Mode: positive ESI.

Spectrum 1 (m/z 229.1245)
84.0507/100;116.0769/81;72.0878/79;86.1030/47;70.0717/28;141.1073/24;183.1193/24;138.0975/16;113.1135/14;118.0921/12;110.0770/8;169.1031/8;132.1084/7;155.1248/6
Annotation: Ion formula probably C12H21O2S+. This spectrum alone may not be enough to confirm it. Much of the strong signal is not assigned to this ion. It comes off at 143 s.

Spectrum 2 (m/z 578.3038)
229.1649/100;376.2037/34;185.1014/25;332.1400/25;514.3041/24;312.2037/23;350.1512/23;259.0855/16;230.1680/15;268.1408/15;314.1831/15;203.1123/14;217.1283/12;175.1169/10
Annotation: Ion formula probably C24H44N5O11+. Another ion of the same compound would help confirm this. Confidence 0.64. It comes off at 166 s.
Peak assignments: 376.2037 C11H30N5O9+; 350.1512 C8H24N5O10+; 332.1400 C8H22N5O9+; 229.1649 C10H21N4O2+; 217.1283 C8H17N4O3+; 203.1123 C7H15N4O3+

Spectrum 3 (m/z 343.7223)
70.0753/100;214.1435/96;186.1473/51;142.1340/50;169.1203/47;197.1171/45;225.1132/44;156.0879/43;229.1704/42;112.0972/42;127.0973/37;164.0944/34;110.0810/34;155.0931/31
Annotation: Formula: undetermined. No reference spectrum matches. It comes off at 202 s.

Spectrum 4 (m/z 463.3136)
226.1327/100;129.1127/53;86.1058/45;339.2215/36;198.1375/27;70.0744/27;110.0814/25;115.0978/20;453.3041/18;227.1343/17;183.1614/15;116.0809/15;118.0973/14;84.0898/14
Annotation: Formula: undetermined. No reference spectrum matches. It comes off at 204 s.

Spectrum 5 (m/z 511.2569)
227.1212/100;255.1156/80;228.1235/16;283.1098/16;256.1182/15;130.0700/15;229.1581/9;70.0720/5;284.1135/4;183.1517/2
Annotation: Ion C27H35N4O6+, likely [M+H]+ of C27H34N4O6; structure open. It comes off at 249 s.

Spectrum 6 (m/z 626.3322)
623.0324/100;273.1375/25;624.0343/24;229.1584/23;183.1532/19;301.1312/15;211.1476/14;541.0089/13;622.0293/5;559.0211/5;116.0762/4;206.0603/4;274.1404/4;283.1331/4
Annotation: Ion C31H44N7O7+, likely [M+H]+ of C31H43N7O7; structure open. Much of the strong signal is not assigned to this ion. It comes off at 260 s.

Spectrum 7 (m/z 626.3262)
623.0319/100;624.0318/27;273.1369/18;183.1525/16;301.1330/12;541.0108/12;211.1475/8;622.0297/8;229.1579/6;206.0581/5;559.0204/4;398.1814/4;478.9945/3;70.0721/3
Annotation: Ion C31H44N7O7+, likely [M+H]+ of C31H43N7O7; structure open. Much of the strong signal is not assigned to this ion. It comes off at 271 s.

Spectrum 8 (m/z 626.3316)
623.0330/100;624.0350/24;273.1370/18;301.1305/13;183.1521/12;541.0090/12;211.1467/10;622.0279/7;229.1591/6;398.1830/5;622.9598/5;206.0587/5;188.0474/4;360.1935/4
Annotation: Ion C31H44N7O7+, likely [M+H]+ of C31H43N7O7; structure open. Much of the strong signal is not assigned to this ion. It comes off at 272 s.

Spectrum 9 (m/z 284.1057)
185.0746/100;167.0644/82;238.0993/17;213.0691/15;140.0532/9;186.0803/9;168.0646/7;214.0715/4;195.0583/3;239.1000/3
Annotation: Ion formula probably C15H14N3O3+. This scan alone may not settle the call. Much of the strong signal is not assigned to this ion. It comes off at 274 s.

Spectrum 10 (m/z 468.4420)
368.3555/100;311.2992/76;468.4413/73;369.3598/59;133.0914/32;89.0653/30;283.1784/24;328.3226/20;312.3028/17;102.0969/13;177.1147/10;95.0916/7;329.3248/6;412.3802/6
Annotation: Ion formula probably C29H58NO3+. This spectrum alone may not be enough to confirm it. It comes off at 378 s.

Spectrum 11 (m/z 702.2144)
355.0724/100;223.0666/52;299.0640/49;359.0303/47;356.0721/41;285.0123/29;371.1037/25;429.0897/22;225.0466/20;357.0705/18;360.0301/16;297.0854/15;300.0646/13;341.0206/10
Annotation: Reads as siloxane background ion. Confidence 0.95. It comes off at 483 s.

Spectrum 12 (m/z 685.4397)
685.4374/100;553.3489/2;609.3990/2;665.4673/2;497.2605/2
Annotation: [M+Na]+ of C42H63O4P, probably Tris(2,4-di-tert-butylphenyl)phosphate, CC(C)(C)c1ccc(OP(=O)(Oc2ccc(C(C)(C)C)cc2C(C)(C)C)Oc2ccc(C(C)(C)C)cc2C(C)(C)C)c(C(C)(C)C)c1. Another ion of the same compound would help confirm this. Confidence 0.73. It comes off at 503 s.
Peak assignments: 685.4374 precursor; 609.3990 C36H59NaO4P+ loss of C6H4

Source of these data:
Species: Staphylococcus aureus
MS platform: maXis
Preparation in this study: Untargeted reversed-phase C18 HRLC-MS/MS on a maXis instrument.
Medium: RPMI
Method: RP-C18 untargeted LC-MS/MS, maXis
Data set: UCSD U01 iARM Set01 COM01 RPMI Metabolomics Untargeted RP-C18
